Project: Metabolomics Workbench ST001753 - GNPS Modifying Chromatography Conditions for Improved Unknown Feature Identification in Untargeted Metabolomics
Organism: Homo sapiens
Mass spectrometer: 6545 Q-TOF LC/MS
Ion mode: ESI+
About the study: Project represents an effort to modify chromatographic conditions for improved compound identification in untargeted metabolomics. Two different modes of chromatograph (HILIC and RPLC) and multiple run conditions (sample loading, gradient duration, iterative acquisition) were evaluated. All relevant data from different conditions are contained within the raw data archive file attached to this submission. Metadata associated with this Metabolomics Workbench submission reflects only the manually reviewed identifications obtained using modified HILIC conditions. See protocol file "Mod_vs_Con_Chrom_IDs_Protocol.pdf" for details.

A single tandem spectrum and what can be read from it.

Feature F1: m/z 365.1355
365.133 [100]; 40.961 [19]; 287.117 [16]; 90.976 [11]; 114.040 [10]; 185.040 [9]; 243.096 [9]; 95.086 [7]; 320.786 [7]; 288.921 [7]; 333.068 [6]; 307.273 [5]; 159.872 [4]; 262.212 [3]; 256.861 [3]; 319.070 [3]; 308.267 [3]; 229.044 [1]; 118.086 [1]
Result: Small ions: 118.086 C5H12NO2+, 95.086 C7H11+. No formula scored well. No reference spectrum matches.
